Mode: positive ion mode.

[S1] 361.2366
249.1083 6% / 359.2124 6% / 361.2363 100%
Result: The ion is C22H33O4+. A better scan would help confirm this. Observed at 11.6 min.

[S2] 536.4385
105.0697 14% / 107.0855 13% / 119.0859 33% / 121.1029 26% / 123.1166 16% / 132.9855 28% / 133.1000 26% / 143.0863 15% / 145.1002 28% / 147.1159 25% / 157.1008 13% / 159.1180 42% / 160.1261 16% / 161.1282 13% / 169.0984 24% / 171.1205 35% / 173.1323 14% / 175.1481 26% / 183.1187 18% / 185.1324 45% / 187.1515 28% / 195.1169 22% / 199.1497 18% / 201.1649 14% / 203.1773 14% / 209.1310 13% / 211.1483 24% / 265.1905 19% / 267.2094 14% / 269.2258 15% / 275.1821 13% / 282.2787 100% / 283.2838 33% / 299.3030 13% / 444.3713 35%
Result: Low-mass fragments fit 159.1180 C12H15+, 143.0863 C11H11+, 121.1029 C9H13+, 119.0859 C9H11+. Observed at 11.9 min.

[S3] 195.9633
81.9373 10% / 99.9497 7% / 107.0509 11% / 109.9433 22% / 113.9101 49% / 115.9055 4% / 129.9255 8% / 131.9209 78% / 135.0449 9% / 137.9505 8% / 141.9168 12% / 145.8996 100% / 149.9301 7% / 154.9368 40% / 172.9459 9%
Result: Reads as inorganic or metal-containing ion. Observed at 12.3 min.

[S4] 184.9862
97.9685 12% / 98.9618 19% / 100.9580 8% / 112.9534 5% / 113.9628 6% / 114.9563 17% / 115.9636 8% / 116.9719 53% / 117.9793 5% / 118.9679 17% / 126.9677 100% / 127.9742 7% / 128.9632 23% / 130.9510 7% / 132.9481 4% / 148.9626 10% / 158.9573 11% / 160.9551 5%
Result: Reads as inorganic or metal-containing ion. Observed at 12.2 min.

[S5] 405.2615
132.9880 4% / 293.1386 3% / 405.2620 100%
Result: Ion formula probably C22H38NaO5+. A better scan would help confirm this. Observed at 11.6 min.

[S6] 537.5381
281.2965 18% = C18H37N2+ / 282.2805 100% = C18H36NO+ / 283.2845 20% / 299.3068 20% = C18H39N2O+
Result: [M+H]+ of C34H68N2O2; a weak lead is N-[2-(hexadecanoylamino)ethyl]hexadecanamide, CCCCCCCCCCCCCCCC(=O)NCCNC(=O)CCCCCCCCCCCCCCC or something close to it. Observed at 11.3 min.
Ranked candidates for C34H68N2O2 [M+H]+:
- N-[2-(hexadecanoylamino)ethyl]hexadecanamide, CCCCCCCCCCCCCCCC(=O)NCCNC(=O)CCCCCCCCCCCCCCC, p=0.68
- none of these, p=0.32

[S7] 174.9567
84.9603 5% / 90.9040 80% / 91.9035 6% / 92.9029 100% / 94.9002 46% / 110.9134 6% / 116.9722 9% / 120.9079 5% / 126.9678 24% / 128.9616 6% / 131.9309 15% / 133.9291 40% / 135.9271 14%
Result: Reads as inorganic or metal-containing ion. Observed at 12.2 min.

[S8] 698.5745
135.1154 9% / 149.1318 10% = C11H17+ / 161.1376 8% / 177.1288 6% = C12H17O+ / 226.9550 6% / 259.2124 7% / 280.1912 5% = C16H26NO3+ / 287.1972 8% / 299.0585 6% / 323.2754 34% = C24H35+ / 324.2808 12% / 341.2845 46% = C24H37O+ / 342.2888 10% / 416.3168 100% = C26H42NO3+ / 417.3253 23% / 418.3313 6%
Result: [M+H]+ of C44H75NO5; a weak lead is CCCCCCCCC=CCCCCCCCC(=O)OC1CCC2(C)C(CCC3C2CCC2(C)C(C(C)CCC(=O)NCC(=O)O)CCC32)C1 or something close to it. Class: Steroids and steroid derivatives. Observed at 11.0 min.
Ranked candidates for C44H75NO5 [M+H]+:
- CCCCCCCCC=CCCCCCCCC(=O)OC1CCC2(C)C(CCC3C2CCC2(C)C(C(C)CCC(=O)NCC(=O)O)CCC32)C1, p=0.64
- none of these, p=0.36

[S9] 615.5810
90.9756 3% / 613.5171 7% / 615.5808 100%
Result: Reads as inorganic or metal-containing ion. Observed at 11.6 min.

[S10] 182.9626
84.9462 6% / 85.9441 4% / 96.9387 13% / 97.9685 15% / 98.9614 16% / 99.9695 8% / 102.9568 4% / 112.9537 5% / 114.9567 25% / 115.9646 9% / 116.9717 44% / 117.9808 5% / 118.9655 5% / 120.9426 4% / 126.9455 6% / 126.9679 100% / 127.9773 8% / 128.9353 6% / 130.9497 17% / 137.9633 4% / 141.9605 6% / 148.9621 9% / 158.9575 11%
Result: Reads as inorganic or metal-containing ion. Observed at 12.2 min.

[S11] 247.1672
83.0621 6% = C4H7N2+ / 107.0597 5% = C6H7N2+ / 124.0873 100% = C6H10N3+ / 125.0897 5% / 148.0878 25% = C8H10N3+ loss of C4H9N3 / 165.1134 16% = C8H13N4+ loss of C4H6N2
Result: Ion formula probably C12H19N6+. Observed at 12.1 min.

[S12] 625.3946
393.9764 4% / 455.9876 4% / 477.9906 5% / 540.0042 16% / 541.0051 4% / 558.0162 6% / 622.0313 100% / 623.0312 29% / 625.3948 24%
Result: The ion is C32H58NaO10+. Another ion of the same compound would help confirm this. Some main peaks are unassigned, so the spectrum may be mixed. Observed at 11.4 min.

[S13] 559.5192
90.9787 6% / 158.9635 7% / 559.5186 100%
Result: Reads as inorganic or metal-containing ion. A better scan would help confirm this. Observed at 11.8 min.

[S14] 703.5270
223.0649 3% / 281.0508 4% / 329.2443 3% / 355.0780 3% / 357.0680 3% / 359.0312 4% / 419.2538 37% = C21H36N2NaO5+ / 420.2610 8% / 703.5252 100% = C39H72N2NaO7+ precursor
Result: Ion formula probably C39H72N2NaO7+. Observed at 11.4 min.
Ranked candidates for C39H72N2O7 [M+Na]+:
- CCCCCCC=CC(CCCCCCC(=O)NCC(=O)NC(CO)C(=O)O)OC(=O)CCCCCCCCCCCCCCCCC, p=0.43
- none of these, p=0.57

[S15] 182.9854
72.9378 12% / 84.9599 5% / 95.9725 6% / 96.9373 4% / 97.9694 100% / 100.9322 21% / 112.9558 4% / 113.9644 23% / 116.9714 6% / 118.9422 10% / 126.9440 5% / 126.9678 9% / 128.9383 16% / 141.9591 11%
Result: Reads as inorganic or metal-containing ion. Observed at 12.4 min.

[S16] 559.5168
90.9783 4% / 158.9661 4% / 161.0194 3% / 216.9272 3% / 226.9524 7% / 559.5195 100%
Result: Reads as inorganic or metal-containing ion. A better scan would help confirm this. Observed at 11.2 min.

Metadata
Species: Homo sapiens
Instrument: maXis
Preparation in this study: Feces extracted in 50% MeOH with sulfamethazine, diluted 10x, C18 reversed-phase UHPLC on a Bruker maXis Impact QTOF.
Sample metadata: material: feces; extract: 50% methanol; clinical group: HIV infection with opioid and methamphetamine addiction; treatment: with buffer; method: C18 RP-UHPLC, Bruker maXis Impact
Study: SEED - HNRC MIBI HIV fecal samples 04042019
Tags: CMI, SEED, HIV, fecal, Human
